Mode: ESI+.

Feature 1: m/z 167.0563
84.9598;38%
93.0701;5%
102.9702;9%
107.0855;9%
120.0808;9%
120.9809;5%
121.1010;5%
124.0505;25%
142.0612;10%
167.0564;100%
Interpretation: C6H7N4O2+; most likely C6H6N4O2 as [M+H]+. No structure assigned. It comes off at 0.1 min.

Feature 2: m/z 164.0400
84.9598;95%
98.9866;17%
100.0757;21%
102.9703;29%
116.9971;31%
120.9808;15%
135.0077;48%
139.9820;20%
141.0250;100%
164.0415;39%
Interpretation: No annotation. It comes off at 0.1 min.

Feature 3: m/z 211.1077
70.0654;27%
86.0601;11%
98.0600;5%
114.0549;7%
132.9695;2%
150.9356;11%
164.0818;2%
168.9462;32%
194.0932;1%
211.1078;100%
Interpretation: C10H15N2O3+; most likely C10H14N2O3 as [M+H]+. No structure assigned. Likely class: Carboxylic acids and derivatives. (p = 0.88). It comes off at 0.1 min.
Ranked candidates for C10H14N2O3 [M+H]+: Cyclic-Pro-hyp, O=C1C2CC(O)CN2C(=O)C2CCCN12: 0.50; not listed: 0.50
Peak formulas, by exact mass: 70.0654 C4H8N+; 86.0601 C4H8NO+; 98.0600 C5H8NO+; 114.0549 C5H8NO2+; 211.1078 C10H15N2O3+ precursor

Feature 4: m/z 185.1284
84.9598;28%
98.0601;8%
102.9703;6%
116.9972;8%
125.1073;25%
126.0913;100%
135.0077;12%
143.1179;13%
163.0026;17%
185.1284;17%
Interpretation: C9H17N2O2+; most likely C9H16N2O2 as [M+H]+. No structure assigned. (p = 0.76). It comes off at 0.1 min.
Ranked candidates for C9H16N2O2 [M+H]+: N-[3-(2-oxopyrrolidin-1-yl)propyl]acetamide, CC(=O)NCCCN1CCCC1=O: 0.46; not listed: 0.54
Peak formulas, by exact mass: 98.0601 C5H8NO+; 125.1073 C7H13N2+; 126.0913 C7H12NO+; 143.1179 C7H15N2O+; 185.1284 C9H17N2O2+ precursor

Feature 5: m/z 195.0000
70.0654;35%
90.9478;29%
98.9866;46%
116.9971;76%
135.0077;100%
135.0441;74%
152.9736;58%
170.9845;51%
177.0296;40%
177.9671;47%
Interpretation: Likely calcium adduct ion: CaC4H11O4S+. (p = 0.53). It comes off at 0.1 min.

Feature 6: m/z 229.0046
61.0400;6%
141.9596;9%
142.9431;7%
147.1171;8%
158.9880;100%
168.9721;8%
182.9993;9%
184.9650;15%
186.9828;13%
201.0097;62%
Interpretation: Losses from the precursor: CO to 201.0097. It comes off at 0.1 min.

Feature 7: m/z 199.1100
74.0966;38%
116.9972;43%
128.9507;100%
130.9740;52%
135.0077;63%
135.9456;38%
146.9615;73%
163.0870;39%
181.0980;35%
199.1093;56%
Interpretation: Fragments with one fitting formula: 74.0966 C4H12N+. It comes off at 0.1 min.

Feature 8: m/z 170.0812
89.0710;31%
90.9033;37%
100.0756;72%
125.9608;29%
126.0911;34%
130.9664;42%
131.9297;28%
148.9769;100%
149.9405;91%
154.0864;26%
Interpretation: Best ion formula, uncertain: C8H12NO3+. A better scan would help confirm this. Some main peaks are unassigned, so the spectrum may be mixed. It comes off at 0.1 min.

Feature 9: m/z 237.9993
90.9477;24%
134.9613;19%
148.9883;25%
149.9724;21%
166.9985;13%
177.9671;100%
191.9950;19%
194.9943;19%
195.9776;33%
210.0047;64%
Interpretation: Reads as inorganic or metal-containing ion. (p = 0.80). It comes off at 0.1 min.

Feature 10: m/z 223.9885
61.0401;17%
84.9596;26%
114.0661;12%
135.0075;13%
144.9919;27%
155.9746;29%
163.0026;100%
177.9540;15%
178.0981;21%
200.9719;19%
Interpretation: Reads as inorganic or metal-containing ion. A better scan would help confirm this. (p = 0.78). It comes off at 0.1 min.

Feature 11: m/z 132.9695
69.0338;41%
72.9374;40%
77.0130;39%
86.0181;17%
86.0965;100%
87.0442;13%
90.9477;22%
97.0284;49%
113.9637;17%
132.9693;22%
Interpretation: Not annotated. It comes off at 0.1 min.

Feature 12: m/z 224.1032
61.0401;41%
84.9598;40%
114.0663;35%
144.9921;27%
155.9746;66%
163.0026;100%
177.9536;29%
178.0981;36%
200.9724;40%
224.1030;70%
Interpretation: Best ion formula, uncertain: C10H14N3O3+. The call may need more than this one scan. Some main peaks are unassigned, so the spectrum may be mixed. It comes off at 0.1 min.

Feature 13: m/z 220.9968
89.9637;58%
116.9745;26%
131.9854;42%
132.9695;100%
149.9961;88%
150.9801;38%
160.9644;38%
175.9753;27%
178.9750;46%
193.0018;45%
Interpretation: Reads as inorganic or metal-containing ion. (p = 0.80). It comes off at 0.1 min.

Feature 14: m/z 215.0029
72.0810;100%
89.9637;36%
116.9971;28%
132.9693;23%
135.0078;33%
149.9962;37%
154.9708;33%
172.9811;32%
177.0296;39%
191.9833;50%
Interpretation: Not annotated. It comes off at 0.2 min.

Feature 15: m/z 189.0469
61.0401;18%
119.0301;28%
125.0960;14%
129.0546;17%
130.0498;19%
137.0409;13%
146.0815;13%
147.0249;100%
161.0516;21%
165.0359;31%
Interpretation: Losses from the precursor: CO to 161.0516. Fragments with one fitting formula: 130.0498 C5H8NO3+, 129.0546 C6H9O3+. It comes off at 0.2 min.

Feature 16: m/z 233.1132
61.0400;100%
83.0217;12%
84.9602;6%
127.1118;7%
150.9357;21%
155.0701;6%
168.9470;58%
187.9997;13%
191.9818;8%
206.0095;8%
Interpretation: Best ion formula, uncertain: C9H17N2O5+. A better scan would help confirm this. It comes off at 0.2 min.

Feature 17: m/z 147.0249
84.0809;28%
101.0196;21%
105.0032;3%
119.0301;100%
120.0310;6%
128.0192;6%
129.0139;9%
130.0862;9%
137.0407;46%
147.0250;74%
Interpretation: Likely magnesium adduct ion: MgC2H7N2O4+. (p = 0.55). It comes off at 0.2 min.

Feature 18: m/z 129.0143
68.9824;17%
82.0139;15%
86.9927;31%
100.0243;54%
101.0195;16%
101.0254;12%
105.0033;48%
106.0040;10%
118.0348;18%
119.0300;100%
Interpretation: Likely magnesium adduct ion: MgC2H5N2O3+. (p = 0.80). It comes off at 0.2 min.

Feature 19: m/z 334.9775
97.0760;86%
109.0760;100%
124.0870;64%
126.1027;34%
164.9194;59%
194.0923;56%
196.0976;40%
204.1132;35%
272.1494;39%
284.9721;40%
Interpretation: Reads as inorganic or metal-containing ion. A better scan would help confirm this. (p = 0.68). It comes off at 0.2 min.

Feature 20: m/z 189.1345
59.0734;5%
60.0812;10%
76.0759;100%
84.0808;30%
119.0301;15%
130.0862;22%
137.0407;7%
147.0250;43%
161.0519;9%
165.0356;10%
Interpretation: Best ion formula, uncertain: C7H17N4O2+. (p = 0.79). It comes off at 0.3 min.
Peak formulas, by exact mass: 60.0812 C3H10N+; 76.0759 C3H10NO+; 84.0808 C5H10N+; 130.0862 C6H12NO2+

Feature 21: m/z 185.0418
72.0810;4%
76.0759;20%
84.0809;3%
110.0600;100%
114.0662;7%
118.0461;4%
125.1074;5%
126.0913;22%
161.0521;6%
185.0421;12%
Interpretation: Best ion formula, uncertain: C6H10NaO5+. A better scan would help confirm this. Some main peaks are unassigned, so the spectrum may be mixed. It comes off at 0.3 min.

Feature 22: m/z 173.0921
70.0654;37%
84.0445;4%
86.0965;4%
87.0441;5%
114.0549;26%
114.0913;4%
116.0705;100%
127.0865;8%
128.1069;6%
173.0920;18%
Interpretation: Tentatively Glycyl-L-proline, NCC(=O)N1CCCC1C(=O)O or a related isomer (C7H12N2O3, [M+H]+). Likely class: Carboxylic acids and derivatives. (p = 0.65). It comes off at 0.3 min.
Ranked candidates for C7H12N2O3 [M+H]+: Glycyl-L-proline, NCC(=O)N1CCCC1C(=O)O: 0.65; not listed: 0.35
Peak formulas, by exact mass: 70.0654 C4H8N+; 86.0965 C5H12N+; 87.0441 C4H7O2+; 114.0549 C5H8NO2+; 114.0913 C6H12NO+; 116.0705 C5H10NO2+; 127.0865 C6H11N2O+; 173.0920 C7H13N2O3+ precursor

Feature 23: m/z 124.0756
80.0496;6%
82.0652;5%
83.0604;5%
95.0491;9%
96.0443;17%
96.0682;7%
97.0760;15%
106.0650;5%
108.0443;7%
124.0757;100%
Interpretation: C7H10NO+; most likely C7H9NO as [M+H]+. No structure assigned. (p = 0.77). It comes off at 0.4 min.
Peak formulas, by exact mass: 80.0496 C5H6N+; 82.0652 C5H8N+; 95.0491 C6H7O+; 96.0443 C5H6NO+; 106.0650 C7H8N+; 108.0443 C6H6NO+; 124.0757 C7H10NO+ precursor

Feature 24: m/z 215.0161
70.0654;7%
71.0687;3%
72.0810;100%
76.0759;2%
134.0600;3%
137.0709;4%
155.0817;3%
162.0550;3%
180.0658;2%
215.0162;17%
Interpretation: Best ion formula, uncertain: C6H8NaO7+. The call may need more than this one scan. Some main peaks are unassigned, so the spectrum may be mixed. It comes off at 0.4 min.

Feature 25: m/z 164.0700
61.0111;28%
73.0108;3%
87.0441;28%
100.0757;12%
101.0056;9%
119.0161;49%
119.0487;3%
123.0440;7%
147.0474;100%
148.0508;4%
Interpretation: Best ion formula, uncertain: C9H10NO2+. A better scan would help confirm this. It comes off at 0.4 min.

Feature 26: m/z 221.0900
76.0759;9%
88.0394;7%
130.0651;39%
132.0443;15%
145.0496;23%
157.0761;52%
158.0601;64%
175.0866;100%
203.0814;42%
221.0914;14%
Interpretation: C11H13N2O3+; most likely C11H12N2O3 as [M+H]+. No structure assigned. (p = 0.79). It comes off at 0.4 min.
Peak formulas, by exact mass: 88.0394 C3H6NO2+; 130.0651 C9H8N+; 132.0443 C8H6NO+; 157.0761 C10H9N2+; 158.0601 C10H8NO+; 175.0866 C10H11N2O+; 203.0814 C11H11N2O2+; 221.0914 C11H13N2O3+ precursor

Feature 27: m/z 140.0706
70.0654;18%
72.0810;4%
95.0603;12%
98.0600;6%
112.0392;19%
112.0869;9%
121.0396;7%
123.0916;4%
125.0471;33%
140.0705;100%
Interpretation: C7H10NO2+; most likely C7H9NO2 as [M+H]+. No structure assigned. (p = 0.86). It comes off at 0.4 min.
Peak formulas, by exact mass: 70.0654 C4H8N+; 98.0600 C5H8NO+; 112.0392 C5H6NO2+; 125.0471 C6H7NO2+•; 140.0705 C7H10NO2+ precursor

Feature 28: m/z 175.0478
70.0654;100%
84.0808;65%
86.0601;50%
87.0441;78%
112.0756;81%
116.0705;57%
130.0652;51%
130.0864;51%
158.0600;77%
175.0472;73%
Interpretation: Best ion formula, uncertain: C7H8N2NaO2+. Another ion of the same compound would help confirm this. It comes off at 0.4 min.

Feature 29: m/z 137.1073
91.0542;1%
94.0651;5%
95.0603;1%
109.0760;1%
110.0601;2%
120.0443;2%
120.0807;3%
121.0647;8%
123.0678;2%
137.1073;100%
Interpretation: Ion formula C8H13N2+; adduct and structure open. It comes off at 0.4 min.

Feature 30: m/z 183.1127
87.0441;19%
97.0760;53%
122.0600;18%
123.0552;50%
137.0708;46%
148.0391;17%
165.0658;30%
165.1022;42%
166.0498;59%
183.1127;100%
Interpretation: C9H15N2O2+; most likely C9H14N2O2 as [M+H]+. No structure assigned. (p = 0.84). It comes off at 0.5 min.
Peak formulas, by exact mass: 87.0441 C4H7O2+; 97.0760 C5H9N2+; 122.0600 C7H8NO+; 123.0552 C6H7N2O+; 137.0708 C7H9N2O+; 165.1022 C9H13N2O+; 183.1127 C9H15N2O2+ precursor

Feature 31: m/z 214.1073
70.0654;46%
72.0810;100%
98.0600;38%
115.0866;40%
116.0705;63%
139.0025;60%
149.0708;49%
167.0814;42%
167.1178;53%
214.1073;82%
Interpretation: Best ion formula, uncertain: C10H16NO4+. (p = 0.83). It comes off at 0.5 min.
Peak formulas, by exact mass: 70.0654 C4H8N+; 72.0810 C4H10N+; 98.0600 C5H8NO+; 116.0705 C5H10NO2+; 214.1073 C10H16NO4+ precursor

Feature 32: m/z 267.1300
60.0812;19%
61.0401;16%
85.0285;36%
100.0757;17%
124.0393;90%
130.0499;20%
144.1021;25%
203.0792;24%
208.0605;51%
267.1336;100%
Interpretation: Fragments with one fitting formula: 144.1021 C7H14NO2+, 130.0499 C5H8NO3+, 100.0757 C5H10NO+, 85.0285 C4H5O2+, 60.0812 C3H10N+. Often a marker: 85.0285 (the acylcarnitine marker); isomers are possible. It comes off at 0.5 min.

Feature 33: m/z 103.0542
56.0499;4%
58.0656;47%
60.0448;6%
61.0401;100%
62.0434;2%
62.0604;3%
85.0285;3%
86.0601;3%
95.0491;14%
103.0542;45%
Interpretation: Ion formula C8H7+; adduct and structure open. Another ion of the same compound would help confirm this. Some main peaks are unassigned, so the spectrum may be mixed. It comes off at 0.5 min.

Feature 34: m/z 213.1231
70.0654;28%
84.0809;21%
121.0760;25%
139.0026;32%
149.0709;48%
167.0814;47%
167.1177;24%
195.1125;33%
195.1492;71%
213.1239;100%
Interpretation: Best ion formula, uncertain: C10H17N2O3+. (p = 0.83). It comes off at 0.5 min.
Peak formulas, by exact mass: 70.0654 C4H8N+; 84.0809 C5H10N+; 121.0760 C7H9N2+; 149.0709 C8H9N2O+; 167.0814 C8H11N2O2+; 167.1177 C9H15N2O+; 195.1125 C10H15N2O2+; 213.1239 C10H17N2O3+ precursor

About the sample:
Species: Homo sapiens
MS platform: Q Exactive
Preparation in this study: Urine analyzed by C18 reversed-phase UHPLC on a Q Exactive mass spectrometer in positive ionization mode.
Clinical group: type 1 diabetes
Material: urine
Method: C18 RP-UHPLC positive mode, Q Exactive
Study: SEED Grants - - Urine
